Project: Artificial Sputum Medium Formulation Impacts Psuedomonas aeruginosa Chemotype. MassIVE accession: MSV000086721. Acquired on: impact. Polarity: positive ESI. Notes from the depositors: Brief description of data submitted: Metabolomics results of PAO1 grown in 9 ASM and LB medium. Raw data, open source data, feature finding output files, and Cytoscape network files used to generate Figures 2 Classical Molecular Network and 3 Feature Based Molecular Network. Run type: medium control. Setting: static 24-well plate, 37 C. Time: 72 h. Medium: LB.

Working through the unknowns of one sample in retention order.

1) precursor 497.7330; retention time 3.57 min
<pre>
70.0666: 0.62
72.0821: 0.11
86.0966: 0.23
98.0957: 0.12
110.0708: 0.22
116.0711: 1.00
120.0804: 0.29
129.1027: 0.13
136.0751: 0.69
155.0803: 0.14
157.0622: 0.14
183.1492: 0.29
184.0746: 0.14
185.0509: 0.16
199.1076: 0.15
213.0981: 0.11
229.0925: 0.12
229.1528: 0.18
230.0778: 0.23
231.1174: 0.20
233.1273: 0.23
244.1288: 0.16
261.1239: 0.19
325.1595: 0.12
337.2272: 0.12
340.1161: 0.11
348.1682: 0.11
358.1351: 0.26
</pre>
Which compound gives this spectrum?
Fragments with one fitting formula: 129.1027 C6H13N2O+, 120.0804 C8H10N+, 116.0711 C5H10NO2+, 110.0708 C5H8N3+, 98.0957 C6H12N+, 86.0966 C5H12N+. Possible markers: 120.0804 (phenylalanine immonium), 110.0708 (histidine immonium).

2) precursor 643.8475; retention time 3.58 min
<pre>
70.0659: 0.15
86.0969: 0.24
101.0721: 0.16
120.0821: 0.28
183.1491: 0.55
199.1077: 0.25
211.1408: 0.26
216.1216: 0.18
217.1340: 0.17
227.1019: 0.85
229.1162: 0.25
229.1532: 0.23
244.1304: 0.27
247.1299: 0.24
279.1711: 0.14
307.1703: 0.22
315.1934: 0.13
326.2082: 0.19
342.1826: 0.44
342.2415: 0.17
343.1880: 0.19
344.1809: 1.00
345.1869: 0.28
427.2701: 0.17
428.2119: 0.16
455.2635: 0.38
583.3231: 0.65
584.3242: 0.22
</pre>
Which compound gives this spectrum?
Fragments with one fitting formula: 86.0969 C5H12N+. Possible markers: 86.0969 (leucine or isoleucine immonium).

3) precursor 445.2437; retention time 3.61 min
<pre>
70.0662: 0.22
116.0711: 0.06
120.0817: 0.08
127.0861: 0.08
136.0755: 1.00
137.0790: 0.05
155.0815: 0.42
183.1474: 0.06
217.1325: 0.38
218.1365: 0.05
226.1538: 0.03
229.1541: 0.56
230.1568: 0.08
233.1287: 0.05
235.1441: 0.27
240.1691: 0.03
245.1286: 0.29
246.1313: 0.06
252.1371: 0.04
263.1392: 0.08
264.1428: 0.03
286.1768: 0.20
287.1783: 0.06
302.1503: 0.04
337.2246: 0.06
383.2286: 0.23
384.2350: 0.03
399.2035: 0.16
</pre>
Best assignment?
Formula candidates: C23H33N4O5+ 0.22. Losses from the precursor: C2H6O to 399.2035. Fragments with one fitting formula: 136.0755 C8H10NO+, 116.0711 C5H10NO2+. Possible markers: 136.0755 (tyrosine immonium).

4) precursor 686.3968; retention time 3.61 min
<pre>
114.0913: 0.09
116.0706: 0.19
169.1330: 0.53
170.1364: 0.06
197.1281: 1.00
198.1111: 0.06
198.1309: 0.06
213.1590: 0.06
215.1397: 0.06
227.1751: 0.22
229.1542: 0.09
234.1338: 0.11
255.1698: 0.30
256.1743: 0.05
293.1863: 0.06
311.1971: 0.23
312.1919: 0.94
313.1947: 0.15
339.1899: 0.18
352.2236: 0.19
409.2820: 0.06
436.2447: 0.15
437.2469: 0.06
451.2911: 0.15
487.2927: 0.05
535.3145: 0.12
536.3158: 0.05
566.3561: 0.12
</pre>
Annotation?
Fragments with one fitting formula: 116.0706 C5H10NO2+, 114.0913 C6H12NO+.

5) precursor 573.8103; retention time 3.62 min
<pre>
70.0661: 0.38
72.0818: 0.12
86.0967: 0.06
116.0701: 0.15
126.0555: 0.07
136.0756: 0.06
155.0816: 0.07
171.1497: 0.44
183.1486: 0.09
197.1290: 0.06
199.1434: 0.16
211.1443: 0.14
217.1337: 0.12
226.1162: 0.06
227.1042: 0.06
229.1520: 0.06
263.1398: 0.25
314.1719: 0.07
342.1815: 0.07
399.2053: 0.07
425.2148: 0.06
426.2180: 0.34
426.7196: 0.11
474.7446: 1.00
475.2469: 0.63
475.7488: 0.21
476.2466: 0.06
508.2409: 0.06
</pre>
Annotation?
Fragments with one fitting formula: 171.1497 C9H19N2O+, 136.0756 C8H10NO+, 126.0555 C6H8NO2+, 116.0701 C5H10NO2+, 86.0967 C5H12N+.

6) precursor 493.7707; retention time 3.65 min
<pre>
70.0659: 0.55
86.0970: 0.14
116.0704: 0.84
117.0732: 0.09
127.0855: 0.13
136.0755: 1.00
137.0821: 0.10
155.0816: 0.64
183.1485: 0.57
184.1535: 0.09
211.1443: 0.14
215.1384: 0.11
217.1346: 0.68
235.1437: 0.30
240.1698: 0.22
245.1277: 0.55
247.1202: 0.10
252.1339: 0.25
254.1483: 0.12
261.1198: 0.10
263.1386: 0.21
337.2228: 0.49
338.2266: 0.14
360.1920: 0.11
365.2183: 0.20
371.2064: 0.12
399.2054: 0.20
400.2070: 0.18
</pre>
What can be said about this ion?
Fragments with one fitting formula: 136.0755 C8H10NO+, 116.0704 C5H10NO2+, 86.0970 C5H12N+. Possible markers: 136.0755 (tyrosine immonium).

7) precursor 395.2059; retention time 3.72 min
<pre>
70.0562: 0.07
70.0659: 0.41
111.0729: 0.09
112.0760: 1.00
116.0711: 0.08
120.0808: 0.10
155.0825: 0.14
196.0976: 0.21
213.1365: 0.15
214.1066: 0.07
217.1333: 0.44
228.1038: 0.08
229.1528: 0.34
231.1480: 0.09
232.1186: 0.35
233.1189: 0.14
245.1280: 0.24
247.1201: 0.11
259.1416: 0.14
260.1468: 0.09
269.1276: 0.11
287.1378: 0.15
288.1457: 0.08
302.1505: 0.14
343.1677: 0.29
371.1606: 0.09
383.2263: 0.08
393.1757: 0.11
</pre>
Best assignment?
Fragments with one fitting formula: 120.0808 C8H10N+, 116.0711 C5H10NO2+, 112.0760 C6H10NO+, 70.0659 C4H8N+. Possible markers: 70.0659 (proline immonium).

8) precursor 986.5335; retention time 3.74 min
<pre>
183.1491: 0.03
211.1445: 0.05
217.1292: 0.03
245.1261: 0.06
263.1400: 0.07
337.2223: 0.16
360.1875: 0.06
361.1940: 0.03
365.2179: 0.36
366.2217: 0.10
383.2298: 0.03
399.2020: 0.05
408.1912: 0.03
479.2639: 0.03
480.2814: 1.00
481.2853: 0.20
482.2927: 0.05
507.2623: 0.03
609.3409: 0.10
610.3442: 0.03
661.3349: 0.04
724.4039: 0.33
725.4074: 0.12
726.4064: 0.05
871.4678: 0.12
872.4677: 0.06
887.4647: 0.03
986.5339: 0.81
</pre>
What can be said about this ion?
Tentatively CCC(C)C(NC(=O)C1CCCN1C(=O)CNC(=O)C1CCCN1C(=O)C(Cc1ccccc1)NC(=O)C1CCCN1C(=O)C(Cc1ccc(O)cc1)NC(=O)C(N)C(C)C)C(=O)N1CCCC1C(=O)O or a related isomer (C51H71N9O11, [M+H]+). Likely class: Carboxylic acids and derivatives.
Peak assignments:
  211.1445 C11H19N2O2+
  245.1261 C10H13N8+
  263.1400 C14H19N2O3+
  986.5339 C51H72N9O11+ (precursor)
Candidates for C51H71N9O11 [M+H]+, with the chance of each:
  0.53 CCC(C)C(NC(=O)C1CCCN1C(=O)CNC(=O)C1CCCN1C(=O)C(Cc1ccccc1)NC(=O)C1CCCN1C(=O)C(Cc1ccc(O)cc1)NC(=O)C(N)C(C)C)C(=O)N1CCCC1C(=O)O
  0.03 CC(C)CC(NC(=O)C1CCCN1C(=O)CNC(=O)C1CCCN1C(=O)C(Cc1ccccc1)NC(=O)C1CCCN1C(=O)C(Cc1ccc(O)cc1)NC(=O)C(N)C(C)C)C(=O)N1CCCC1C(=O)O (in silico)
  0.44 something else
